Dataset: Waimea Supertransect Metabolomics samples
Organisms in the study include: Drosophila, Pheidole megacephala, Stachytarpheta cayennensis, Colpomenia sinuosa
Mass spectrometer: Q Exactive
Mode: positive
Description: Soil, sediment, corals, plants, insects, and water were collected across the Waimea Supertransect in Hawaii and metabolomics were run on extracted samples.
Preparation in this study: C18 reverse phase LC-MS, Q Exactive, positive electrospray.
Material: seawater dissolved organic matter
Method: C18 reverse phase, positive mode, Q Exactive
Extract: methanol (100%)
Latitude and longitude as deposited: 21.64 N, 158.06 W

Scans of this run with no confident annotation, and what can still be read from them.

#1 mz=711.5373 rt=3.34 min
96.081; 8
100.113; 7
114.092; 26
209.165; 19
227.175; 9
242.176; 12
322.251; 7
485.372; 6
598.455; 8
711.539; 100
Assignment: C37H71N6O7+; most likely C37H70N6O7 as [M+H]+. No structure assigned.
Peaks: 96.081: C6H10N+ | 100.113: C6H14N+ | 114.092: C6H12NO+ | 209.165: C12H21N2O+ | 242.176: C13H24NO3+ | 322.251: C18H32N3O2+ | 485.372: C25H49N4O5+ | 598.455: C31H60N5O6+ | 711.539: precursor
Possible structures for C37H70N6O7 [M+H]+ (probability): COC(=O)CCCCCNC(=O)CCCCCNC(=O)CCCCCNC(=O)CCCCCNC(=O)CCCCCNC(=O)CCCCCN (in silico): 0.17 | other: 0.83

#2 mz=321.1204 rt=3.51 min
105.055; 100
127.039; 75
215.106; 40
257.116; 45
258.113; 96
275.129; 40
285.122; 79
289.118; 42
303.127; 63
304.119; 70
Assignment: By mass alone: 105.055 C4H9O3+.

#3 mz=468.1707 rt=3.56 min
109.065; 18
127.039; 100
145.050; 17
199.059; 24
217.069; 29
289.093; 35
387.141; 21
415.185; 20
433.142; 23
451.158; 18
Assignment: Best ion formula, uncertain: C18H30NO13+.

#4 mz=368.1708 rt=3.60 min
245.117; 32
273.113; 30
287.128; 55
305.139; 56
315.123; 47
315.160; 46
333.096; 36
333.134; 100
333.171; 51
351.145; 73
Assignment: Best ion formula, uncertain: C18H26NO7+. This ion alone may not settle the call.
Peaks: 245.117: C15H17O3+ | 273.113: C16H17O4+ (C2H9NO3 lost) | 287.128: C17H19O4+ (CH7NO3 lost) | 305.139: C17H21O5+ (CH5NO2 lost) | 315.123: C18H19O5+ (2 H2O + NH3 lost) | 333.134: C18H21O6+ (H2O + NH3 lost) | 351.145: C18H23O7+ (NH3 lost)

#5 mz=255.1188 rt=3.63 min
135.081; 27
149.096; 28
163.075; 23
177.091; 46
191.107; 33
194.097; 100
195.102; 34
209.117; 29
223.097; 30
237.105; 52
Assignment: Unassigned.

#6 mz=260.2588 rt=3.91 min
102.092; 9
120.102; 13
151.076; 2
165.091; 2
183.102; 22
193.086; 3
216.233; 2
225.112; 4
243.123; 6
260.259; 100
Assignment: Best ion formula, uncertain: C15H34NO2+.

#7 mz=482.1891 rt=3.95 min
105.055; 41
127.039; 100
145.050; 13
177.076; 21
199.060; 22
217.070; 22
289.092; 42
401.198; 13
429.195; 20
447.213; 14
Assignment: By mass alone: 105.055 C4H9O3+.

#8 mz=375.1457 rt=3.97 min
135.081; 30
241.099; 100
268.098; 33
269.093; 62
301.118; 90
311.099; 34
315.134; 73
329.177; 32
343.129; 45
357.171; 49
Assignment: Unassigned.

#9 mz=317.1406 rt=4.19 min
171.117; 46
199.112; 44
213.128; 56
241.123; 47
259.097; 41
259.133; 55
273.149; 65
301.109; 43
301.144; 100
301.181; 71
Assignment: Best ion formula, uncertain: C15H25O5S+. This ion alone may not settle the call.
Peaks: 171.117: C13H15+ | 199.112: C14H15O+ | 213.128: C15H17O+

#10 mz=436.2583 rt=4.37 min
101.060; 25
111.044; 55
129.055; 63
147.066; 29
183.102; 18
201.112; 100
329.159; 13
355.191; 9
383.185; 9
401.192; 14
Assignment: Likely (AA-BD)2 linear, O=C(O)CCCCC(=O)OCCCCOC(=O)CCCCC(=O)OCCCCO or a close isomer (C20H34O9, [M+NH4]+).
Peaks: 101.060: C5H9O2+ | 111.044: C6H7O2+ | 129.055: C6H9O3+ | 147.066: C6H11O4+ | 183.102: C10H15O3+ | 201.112: C10H17O4+
Possible structures for C20H34O9 [M+NH4]+ (probability): (AA-BD)2 linear, O=C(O)CCCCC(=O)OCCCCOC(=O)CCCCC(=O)OCCCCO: 0.22 | other: 0.78

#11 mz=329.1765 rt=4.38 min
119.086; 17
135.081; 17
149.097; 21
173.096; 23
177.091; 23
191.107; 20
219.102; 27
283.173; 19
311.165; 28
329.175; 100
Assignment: Best ion formula, uncertain: C20H25O4+.
Peaks: 119.086: C9H11+ | 135.081: C9H11O+ | 149.097: C10H13O+ | 173.096: C12H13O+ | 177.091: C11H13O2+ | 191.107: C12H15O2+ | 219.102: C13H15O3+ | 311.165: C20H23O3+ (H2O lost) | 329.175: precursor

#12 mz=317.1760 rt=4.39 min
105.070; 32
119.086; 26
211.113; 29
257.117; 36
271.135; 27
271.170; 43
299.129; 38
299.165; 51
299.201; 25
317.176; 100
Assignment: C19H25O4+; most likely C19H24O4 as [M+H]+. No structure assigned.
Peaks: 105.070: C8H9+ | 119.086: C9H11+ | 211.113: C15H15O+ | 257.117: C16H17O3+ (C3H8O lost) | 271.135: C17H19O3+ (C2H6O lost) | 271.170: C18H23O2+ (CH2O2 lost) | 299.165: C19H23O3+ (H2O lost) | 317.176: precursor

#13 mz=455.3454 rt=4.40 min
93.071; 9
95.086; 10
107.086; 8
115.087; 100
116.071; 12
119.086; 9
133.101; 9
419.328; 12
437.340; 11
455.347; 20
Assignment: Tentative formulas, best first: C25H47N2O5+ 0.12. Mass differences fit 2 H2O to 419.328. By mass alone: 133.101 C10H13+, 119.086 C9H11+, 116.071 C5H10NO2+, 115.087 C5H11N2O+, 107.086 C8H11+, 95.086 C7H11+, 93.071 C7H9+.

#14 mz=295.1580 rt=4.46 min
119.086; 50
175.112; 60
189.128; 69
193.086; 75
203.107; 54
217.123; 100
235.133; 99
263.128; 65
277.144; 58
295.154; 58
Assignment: By mass alone: 119.086 C9H11+.

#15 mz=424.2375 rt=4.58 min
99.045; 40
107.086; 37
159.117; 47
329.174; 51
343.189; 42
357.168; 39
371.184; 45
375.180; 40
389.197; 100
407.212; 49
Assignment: Mass differences fit NH3 to 407.212. By mass alone: 107.086 C8H11+.

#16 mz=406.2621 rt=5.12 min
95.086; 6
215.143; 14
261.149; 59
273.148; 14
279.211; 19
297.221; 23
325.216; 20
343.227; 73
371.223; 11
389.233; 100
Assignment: By mass alone: 95.086 C7H11+.

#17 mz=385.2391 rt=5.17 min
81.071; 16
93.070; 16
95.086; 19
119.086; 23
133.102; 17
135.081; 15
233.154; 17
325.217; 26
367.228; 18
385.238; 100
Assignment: Best ion formula, uncertain: C24H33O4+.
Peaks: 81.071: C6H9+ | 93.070: C7H9+ | 95.086: C7H11+ | 119.086: C9H11+ | 133.102: C10H13+ | 135.081: C9H11O+ | 233.154: C15H21O2+ | 325.217: C22H29O2+ (C2H4O2 lost) | 367.228: C24H31O3+ (H2O lost) | 385.238: precursor

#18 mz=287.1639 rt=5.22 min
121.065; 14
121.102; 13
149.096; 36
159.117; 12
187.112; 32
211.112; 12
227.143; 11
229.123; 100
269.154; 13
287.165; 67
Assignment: Best ion formula, uncertain: C16H24NaO3+. This ion alone may not settle the call.

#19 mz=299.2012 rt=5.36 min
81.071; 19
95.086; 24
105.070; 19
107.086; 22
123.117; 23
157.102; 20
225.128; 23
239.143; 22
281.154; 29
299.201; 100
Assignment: The ion is C20H27O2+.
Peaks: 81.071: C6H9+ | 95.086: C7H11+ | 105.070: C8H9+ | 107.086: C8H11+ | 123.117: C9H15+ | 157.102: C12H13+ | 225.128: C16H17O+ (C4H10O lost) | 239.143: C17H19O+ (C3H8O lost) | 299.201: precursor

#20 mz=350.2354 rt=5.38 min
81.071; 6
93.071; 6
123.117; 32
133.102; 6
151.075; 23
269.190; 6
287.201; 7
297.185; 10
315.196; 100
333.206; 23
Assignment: By mass alone: 133.102 C10H13+, 123.117 C9H15+, 93.071 C7H9+, 81.071 C6H9+.

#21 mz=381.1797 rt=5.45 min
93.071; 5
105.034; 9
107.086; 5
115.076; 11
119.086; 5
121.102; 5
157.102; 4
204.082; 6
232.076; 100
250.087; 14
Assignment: C22H25N2O4+; most likely C22H21NO4 as [M+NH4]+. No structure assigned. Likely class: Benzene and substituted derivatives.
Peaks: 93.071: C7H9+ | 105.034: C7H5O+ | 107.086: C8H11+ | 115.076: C6H11O2+ | 119.086: C9H11+ | 121.102: C9H13+ | 157.102: C12H13+ | 204.082: C15H10N+ | 232.076: C16H10NO+ | 250.087: C16H12NO2+
Possible structures for C22H21NO4 [M+NH4]+ (probability): CCC(COC(=O)C(C#N)=C(c1ccccc1)c1ccccc1)CC(=O)O: 0.35 | N#CC(C(=O)OCCCCCC(=O)O)=C(c1ccccc1)c1ccccc1 (in silico): 0.13 | other: 0.52

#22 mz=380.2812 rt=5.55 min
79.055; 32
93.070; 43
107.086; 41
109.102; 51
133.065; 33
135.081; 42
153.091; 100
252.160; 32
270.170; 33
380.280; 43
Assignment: C22H38NO4+; most likely C22H37NO4 as [M+H]+. No structure assigned.
Peaks: 79.055: C6H7+ | 93.070: C7H9+ | 107.086: C8H11+ | 109.102: C8H13+ | 133.065: C9H9O+ | 135.081: C9H11O+ | 153.091: C9H13O2+ | 252.160: C14H22NO3+ | 270.170: C14H24NO4+ | 380.280: precursor

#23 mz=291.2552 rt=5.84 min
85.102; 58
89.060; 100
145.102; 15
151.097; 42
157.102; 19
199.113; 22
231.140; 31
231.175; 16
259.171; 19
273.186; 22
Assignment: C16H35O4+; most likely C16H34O4 as [M+H]+. No structure assigned. This scan alone may not settle the call.
Peaks: 85.102: C6H13+ | 151.097: C6H15O4+
Possible structures for C16H34O4 [M+H]+ (probability): 2-[2-(2-decoxyethoxy)ethoxy]ethanol, CCCCCCCCCCOCCOCCOCCO: 0.30 | 2-[2-[2-(8-methylnonoxy)ethoxy]ethoxy]ethanol, CC(C)CCCCCCCOCCOCCOCCO: 0.11 | 2-[2-[2-(7-methylnonoxy)ethoxy]ethoxy]ethanol, CCC(C)CCCCCCOCCOCCOCCO: 0.05 | 2-[2-[2-(3-methylnonoxy)ethoxy]ethoxy]ethanol, CCCCCCC(C)CCOCCOCCOCCO: 0.04 | other: 0.50

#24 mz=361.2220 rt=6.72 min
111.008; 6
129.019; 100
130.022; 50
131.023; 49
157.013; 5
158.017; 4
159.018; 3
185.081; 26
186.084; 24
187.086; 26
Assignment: [M+H]+ of C18H32O7: Tributyl citrate, CCCCOC(=O)CC(O)(CC(=O)OCCCC)C(=O)OCCCC, or an isomer much like it. Much of the strong signal is not assigned to this ion.

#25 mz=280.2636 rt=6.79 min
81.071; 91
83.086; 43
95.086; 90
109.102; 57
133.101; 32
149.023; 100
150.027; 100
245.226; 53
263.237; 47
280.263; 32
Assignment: The ion is C18H34NO+.
Peaks: 81.071: C6H9+ | 83.086: C6H11+ | 95.086: C7H11+ | 109.102: C8H13+ | 133.101: C10H13+ | 245.226: C18H29+ (H2O + NH3 lost) | 263.237: C18H31O+ (NH3 lost) | 280.263: precursor

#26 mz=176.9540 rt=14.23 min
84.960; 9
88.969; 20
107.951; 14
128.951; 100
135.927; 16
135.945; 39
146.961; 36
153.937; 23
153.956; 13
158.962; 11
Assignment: Reads as inorganic or metal-containing ion.
